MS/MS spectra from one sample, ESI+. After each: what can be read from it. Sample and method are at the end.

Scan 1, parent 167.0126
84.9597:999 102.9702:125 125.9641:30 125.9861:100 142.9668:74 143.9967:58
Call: Likely inorganic or metal-containing ion. RT 322 s.

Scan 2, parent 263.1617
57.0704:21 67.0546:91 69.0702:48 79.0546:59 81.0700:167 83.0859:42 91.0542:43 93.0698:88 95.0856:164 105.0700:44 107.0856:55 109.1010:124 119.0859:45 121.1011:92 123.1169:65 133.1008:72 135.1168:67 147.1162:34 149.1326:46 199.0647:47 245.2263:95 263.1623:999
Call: Best ion formula, uncertain: C14H24NaO3+. RT 318 s.
Assigned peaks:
- 263.1623 precursor
- 149.1326 C11H17+
- 147.1162 C11H15+
- 135.1168 C10H15+
- 133.1008 C10H13+
- 123.1169 C9H15+
- 121.1011 C9H13+
- 119.0859 C9H11+
- 109.1010 C8H13+
- 107.0856 C8H11+
- 105.0700 C8H9+
- 95.0856 C7H11+
- 93.0698 C7H9+
- 91.0542 C7H7+
- 83.0859 C6H11+
- 81.0700 C6H9+
- 79.0546 C6H7+
- 69.0702 C5H9+
- 67.0546 C5H7+
- 57.0704 C4H9+

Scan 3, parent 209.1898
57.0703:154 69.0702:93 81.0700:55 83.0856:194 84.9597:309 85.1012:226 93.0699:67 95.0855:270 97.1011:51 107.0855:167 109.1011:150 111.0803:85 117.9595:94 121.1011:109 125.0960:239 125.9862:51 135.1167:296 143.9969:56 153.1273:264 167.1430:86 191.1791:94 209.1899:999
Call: Composition C14H25O+; not identified further. RT 319 s.
Assigned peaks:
- 209.1899 precursor
- 191.1791 C14H23+ (H2O lost)
- 167.1430 C11H19O+ (C3H6 lost)
- 153.1273 C10H17O+ (C4H8 lost)
- 135.1167 C10H15+ (C4H10O lost)
- 125.0960 C8H13O+ (C6H12 lost)
- 121.1011 C9H13+ (C5H12O lost)
- 111.0803 C7H11O+ (C7H14 lost)
- 109.1011 C8H13+
- 107.0855 C8H11+
- 97.1011 C7H13+
- 95.0855 C7H11+
- 93.0699 C7H9+
- 85.1012 C6H13+
- 83.0856 C6H11+
- 81.0700 C6H9+
- 69.0702 C5H9+
- 57.0703 C4H9+

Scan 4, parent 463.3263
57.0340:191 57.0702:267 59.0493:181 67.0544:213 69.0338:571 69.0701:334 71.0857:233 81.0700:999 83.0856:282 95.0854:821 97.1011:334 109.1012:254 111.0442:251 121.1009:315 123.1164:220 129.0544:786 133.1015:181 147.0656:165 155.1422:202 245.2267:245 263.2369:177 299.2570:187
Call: Ion C24H47O8+, likely [M+H]+ of C24H46O8; structure open. Class: Fatty Acyls. RT 323 s.
Assigned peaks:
- 299.2570 C18H35O3+
- 245.2267 C18H29+
- 155.1422 C10H19O+
- 147.0656 C6H11O4+
- 133.1015 C10H13+
- 129.0544 C6H9O3+
- 123.1164 C9H15+
- 121.1009 C9H13+
- 111.0442 C6H7O2+
- 109.1012 C8H13+
- 97.1011 C7H13+
- 95.0854 C7H11+
- 83.0856 C6H11+
- 81.0700 C6H9+
- 71.0857 C5H11+
- 69.0701 C5H9+
- 69.0338 C4H5O+
- 67.0544 C5H7+
- 59.0493 C3H7O+
- 57.0702 C4H9+
- 57.0340 C3H5O+
Chance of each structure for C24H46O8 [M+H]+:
- 0.09 CCCCCCCCC1OC1CCCCCCCC(=O)OCC(O)C(O)C(O)C(O)CO
- 0.07 CCCCCCCCC(O)C(O)CCCCCCCC(=O)OCC(O)C1OCC(O)C1O (in silico)
- 0.84 other

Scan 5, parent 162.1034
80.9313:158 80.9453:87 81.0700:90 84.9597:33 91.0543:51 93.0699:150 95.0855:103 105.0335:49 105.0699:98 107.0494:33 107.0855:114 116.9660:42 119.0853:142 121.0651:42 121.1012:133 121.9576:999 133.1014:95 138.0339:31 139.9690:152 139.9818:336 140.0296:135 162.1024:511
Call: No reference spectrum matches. No formula scored well. By mass alone: 133.1014 C10H13+, 121.1012 C9H13+, 119.0853 C9H11+, 107.0855 C8H11+, 105.0699 C8H9+, 95.0855 C7H11+, 93.0699 C7H9+, 91.0543 C7H7+, 81.0700 C6H9+. RT 325 s.

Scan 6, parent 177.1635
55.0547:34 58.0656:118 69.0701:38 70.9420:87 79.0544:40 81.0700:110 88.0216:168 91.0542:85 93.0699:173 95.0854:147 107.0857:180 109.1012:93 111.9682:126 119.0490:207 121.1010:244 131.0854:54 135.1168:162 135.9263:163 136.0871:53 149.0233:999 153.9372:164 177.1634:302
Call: Best ion formula, uncertain: C13H21+. Much of the strong signal is not assigned to this ion. RT 325 s.

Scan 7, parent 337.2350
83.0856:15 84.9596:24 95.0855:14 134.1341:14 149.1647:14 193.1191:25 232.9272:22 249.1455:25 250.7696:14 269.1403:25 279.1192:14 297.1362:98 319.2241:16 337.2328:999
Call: Best ion formula, uncertain: C18H34NaO4+. This scan alone may not settle the call. RT 323 s.

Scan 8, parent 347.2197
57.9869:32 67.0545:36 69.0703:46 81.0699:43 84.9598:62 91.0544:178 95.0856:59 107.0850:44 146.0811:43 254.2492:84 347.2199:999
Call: Ion C19H32NaO4+, likely [M+Na]+ of C19H32O4; structure open. Another ion of the same compound would help confirm this. RT 326 s.
Assigned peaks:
- 347.2199 precursor
- 107.0850 C8H11+
- 95.0856 C7H11+
- 91.0544 C7H7+
- 81.0699 C6H9+
- 69.0703 C5H9+
- 67.0545 C5H7+

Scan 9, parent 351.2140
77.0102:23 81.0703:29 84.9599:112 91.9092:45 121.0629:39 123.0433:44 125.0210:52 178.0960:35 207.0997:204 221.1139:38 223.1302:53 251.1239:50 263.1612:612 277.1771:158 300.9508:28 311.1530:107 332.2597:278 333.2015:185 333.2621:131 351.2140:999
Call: Best ion formula, uncertain: C18H32NaO5+. This scan alone may not settle the call. RT 323 s.
Assigned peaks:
- 351.2140 precursor
- 277.1771 C15H26NaO3+ (C3H6O2 lost)
- 263.1612 C14H24NaO3+ (C4H8O2 lost)
- 223.1302 C11H20NaO3+
- 221.1139 C11H18NaO3+
- 207.0997 C10H16NaO3+
- 125.0210 C4H6NaO3+
- 123.0433 C7H7O2+
- 121.0629 C6H10NaO+
- 81.0703 C6H9+

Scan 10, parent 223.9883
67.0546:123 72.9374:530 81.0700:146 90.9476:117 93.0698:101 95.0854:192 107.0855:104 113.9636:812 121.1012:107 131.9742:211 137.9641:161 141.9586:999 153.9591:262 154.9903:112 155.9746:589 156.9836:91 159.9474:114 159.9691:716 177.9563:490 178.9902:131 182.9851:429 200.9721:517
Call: Likely inorganic or metal-containing ion. RT 315 s.

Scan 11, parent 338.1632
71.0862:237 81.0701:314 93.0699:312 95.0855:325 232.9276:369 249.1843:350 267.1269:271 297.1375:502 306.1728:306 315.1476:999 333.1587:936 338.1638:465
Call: Best ion formula, uncertain: C14H28NO6S+. The call may need more than this one scan. RT 316 s.

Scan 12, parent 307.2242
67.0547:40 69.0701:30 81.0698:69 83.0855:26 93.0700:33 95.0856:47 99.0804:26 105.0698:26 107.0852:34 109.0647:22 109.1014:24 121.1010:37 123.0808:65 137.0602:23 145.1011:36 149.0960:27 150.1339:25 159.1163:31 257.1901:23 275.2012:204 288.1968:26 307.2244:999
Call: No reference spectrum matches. No formula scored well. By mass alone: 109.1014 C8H13+, 107.0852 C8H11+, 105.0698 C8H9+, 99.0804 C6H11O+, 95.0856 C7H11+, 93.0700 C7H9+, 83.0855 C6H11+, 81.0698 C6H9+, 69.0701 C5H9+, 67.0547 C5H7+. RT 325 s.

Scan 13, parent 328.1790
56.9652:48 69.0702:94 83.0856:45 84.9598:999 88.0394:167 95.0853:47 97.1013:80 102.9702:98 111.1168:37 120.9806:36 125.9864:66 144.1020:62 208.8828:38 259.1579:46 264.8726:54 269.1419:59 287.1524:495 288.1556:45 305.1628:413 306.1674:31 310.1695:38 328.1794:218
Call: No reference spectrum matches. No formula scored well. By mass alone: 144.1020 C7H14NO2+, 97.1013 C7H13+, 88.0394 C3H6NO2+, 69.0702 C5H9+. RT 326 s.

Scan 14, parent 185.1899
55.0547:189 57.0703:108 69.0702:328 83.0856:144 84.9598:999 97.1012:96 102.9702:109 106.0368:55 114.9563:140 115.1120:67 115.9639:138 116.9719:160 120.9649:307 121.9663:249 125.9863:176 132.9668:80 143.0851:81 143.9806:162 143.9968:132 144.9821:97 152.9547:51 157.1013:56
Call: Best ion formula, uncertain: C12H25O+. Much of the strong signal is not assigned to this ion. RT 325 s.

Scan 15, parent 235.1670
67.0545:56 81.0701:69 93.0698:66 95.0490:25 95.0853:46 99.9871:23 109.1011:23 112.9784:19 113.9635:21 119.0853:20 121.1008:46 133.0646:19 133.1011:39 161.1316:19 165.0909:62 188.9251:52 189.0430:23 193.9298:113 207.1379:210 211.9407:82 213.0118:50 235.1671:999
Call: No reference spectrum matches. No formula scored well. By mass alone: 121.1008 C9H13+, 109.1011 C8H13+, 95.0853 C7H11+, 81.0701 C6H9+, 67.0545 C5H7+. RT 322 s.

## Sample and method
Species: Mus musculus
MS platform: Q Exactive
Preparation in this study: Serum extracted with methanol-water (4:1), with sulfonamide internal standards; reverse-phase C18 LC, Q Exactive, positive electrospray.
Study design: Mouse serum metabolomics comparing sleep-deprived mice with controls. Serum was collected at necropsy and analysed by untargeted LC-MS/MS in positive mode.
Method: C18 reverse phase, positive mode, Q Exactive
Material: serum
Strain: C57BL/6N
Extract: methanol-water (4:1)
Treatment: sleep deprivation
Data set: ONR Primary - plasma
